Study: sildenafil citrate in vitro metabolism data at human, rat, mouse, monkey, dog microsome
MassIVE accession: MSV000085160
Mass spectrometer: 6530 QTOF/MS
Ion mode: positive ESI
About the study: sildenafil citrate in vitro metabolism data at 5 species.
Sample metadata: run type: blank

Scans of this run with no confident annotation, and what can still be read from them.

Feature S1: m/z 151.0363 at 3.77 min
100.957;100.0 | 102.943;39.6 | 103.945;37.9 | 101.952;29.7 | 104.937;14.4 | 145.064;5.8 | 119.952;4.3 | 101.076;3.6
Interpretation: Reads as inorganic or metal-containing ion.

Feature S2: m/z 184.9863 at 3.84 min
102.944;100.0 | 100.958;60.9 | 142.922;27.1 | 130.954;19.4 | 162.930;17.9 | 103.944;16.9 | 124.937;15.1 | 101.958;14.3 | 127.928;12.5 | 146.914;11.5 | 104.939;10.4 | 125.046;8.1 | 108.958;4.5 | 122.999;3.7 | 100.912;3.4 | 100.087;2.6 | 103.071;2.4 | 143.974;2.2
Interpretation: Reads as inorganic or metal-containing ion.

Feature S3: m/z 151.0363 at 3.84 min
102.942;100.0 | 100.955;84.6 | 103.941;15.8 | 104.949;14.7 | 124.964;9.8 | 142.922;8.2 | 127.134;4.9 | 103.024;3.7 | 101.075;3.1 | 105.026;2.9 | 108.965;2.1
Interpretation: Reads as inorganic or metal-containing ion.

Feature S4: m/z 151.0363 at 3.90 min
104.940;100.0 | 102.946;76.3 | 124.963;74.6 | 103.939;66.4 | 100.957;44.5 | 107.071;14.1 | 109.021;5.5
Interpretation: Reads as inorganic or metal-containing ion. This scan alone may not settle the call.

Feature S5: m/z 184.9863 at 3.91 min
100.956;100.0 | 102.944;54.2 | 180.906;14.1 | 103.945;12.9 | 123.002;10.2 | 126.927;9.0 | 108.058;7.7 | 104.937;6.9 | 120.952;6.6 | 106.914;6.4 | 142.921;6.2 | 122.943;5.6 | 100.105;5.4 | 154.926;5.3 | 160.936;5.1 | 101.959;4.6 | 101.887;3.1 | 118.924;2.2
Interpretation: Reads as inorganic or metal-containing ion.

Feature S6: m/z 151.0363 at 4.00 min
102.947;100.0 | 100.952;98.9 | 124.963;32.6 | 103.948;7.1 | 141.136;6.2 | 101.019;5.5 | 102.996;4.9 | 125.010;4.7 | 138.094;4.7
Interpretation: Reads as inorganic or metal-containing ion.

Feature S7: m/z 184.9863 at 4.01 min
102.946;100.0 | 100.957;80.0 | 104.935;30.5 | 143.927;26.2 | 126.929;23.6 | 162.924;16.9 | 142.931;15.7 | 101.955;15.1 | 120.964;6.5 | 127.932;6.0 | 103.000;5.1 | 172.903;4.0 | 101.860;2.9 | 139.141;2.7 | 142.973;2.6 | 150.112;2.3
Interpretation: Reads as inorganic or metal-containing ion.

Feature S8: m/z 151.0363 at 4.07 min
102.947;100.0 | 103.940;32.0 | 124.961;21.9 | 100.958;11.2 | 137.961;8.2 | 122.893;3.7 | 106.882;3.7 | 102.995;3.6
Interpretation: Reads as inorganic or metal-containing ion. This scan alone may not settle the call.

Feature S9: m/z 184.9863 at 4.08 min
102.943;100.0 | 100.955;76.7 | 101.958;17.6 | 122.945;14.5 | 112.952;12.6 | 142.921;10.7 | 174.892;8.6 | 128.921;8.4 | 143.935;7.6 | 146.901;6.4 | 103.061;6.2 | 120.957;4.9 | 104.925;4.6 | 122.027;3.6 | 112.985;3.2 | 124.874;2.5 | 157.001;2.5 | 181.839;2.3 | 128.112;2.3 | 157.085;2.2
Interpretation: Reads as inorganic or metal-containing ion.

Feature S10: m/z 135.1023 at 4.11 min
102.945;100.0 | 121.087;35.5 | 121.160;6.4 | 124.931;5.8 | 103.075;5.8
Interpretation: Ion formula probably C6H15O3+. Some main peaks are unassigned, so the spectrum may be mixed.

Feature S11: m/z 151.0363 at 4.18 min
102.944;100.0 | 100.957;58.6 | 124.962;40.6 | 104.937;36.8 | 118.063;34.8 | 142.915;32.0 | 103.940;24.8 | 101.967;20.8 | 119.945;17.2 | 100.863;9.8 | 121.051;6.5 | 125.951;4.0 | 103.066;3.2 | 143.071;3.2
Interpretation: Reads as inorganic or metal-containing ion. This scan alone may not settle the call.

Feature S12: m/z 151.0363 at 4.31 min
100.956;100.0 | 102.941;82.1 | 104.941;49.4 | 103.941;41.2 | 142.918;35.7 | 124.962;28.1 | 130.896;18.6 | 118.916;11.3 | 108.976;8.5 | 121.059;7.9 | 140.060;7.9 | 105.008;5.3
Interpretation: Reads as inorganic or metal-containing ion. This scan alone may not settle the call.

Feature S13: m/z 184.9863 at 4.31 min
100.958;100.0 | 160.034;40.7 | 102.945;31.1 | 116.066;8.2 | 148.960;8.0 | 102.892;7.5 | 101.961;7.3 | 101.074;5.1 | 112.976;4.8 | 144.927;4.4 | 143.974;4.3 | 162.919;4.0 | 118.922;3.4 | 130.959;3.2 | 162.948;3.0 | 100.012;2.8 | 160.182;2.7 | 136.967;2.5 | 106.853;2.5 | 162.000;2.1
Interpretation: Reads as inorganic or metal-containing ion.

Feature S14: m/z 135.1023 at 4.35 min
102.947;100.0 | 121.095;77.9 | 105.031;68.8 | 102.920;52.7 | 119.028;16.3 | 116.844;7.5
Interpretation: Ion formula probably C6H15O3+. Some main peaks are unassigned, so the spectrum may be mixed.

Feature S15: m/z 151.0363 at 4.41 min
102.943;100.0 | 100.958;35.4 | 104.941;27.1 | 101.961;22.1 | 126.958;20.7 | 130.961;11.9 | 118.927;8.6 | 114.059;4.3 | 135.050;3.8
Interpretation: Reads as inorganic or metal-containing ion. This scan alone may not settle the call.

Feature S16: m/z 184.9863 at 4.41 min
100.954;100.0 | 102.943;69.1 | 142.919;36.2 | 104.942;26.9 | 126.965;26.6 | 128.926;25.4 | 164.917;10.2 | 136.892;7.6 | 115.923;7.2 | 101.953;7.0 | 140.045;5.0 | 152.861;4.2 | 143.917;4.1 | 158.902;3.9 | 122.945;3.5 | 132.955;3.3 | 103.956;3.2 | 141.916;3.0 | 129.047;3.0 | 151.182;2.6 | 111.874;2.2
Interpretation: Reads as inorganic or metal-containing ion.

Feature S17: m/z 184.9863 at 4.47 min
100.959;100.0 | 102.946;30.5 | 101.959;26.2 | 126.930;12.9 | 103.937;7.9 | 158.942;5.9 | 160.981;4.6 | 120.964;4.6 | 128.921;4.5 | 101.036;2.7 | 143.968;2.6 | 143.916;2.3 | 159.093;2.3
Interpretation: Reads as inorganic or metal-containing ion.

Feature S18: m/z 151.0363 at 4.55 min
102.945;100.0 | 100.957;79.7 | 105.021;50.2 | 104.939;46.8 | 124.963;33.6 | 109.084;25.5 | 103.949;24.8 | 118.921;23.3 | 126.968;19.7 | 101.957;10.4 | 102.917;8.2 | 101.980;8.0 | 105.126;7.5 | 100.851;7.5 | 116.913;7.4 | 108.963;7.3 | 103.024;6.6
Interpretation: Reads as inorganic or metal-containing ion. This scan alone may not settle the call.

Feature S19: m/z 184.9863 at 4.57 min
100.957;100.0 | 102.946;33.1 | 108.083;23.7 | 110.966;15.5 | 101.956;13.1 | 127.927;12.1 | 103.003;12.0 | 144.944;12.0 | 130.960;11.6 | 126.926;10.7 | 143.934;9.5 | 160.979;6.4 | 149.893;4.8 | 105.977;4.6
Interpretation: Reads as inorganic or metal-containing ion.

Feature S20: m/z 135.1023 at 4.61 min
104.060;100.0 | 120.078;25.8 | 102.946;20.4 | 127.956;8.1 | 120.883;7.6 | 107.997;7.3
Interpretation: Ion formula probably C6H15O3+. Some main peaks are unassigned, so the spectrum may be mixed.

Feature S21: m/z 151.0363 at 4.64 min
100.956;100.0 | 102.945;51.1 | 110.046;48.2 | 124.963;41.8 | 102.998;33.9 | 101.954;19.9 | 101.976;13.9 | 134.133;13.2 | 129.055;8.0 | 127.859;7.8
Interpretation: Reads as inorganic or metal-containing ion.

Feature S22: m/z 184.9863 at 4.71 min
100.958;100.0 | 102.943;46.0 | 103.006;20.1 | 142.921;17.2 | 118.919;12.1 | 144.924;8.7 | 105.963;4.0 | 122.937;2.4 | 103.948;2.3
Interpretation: Reads as inorganic or metal-containing ion.
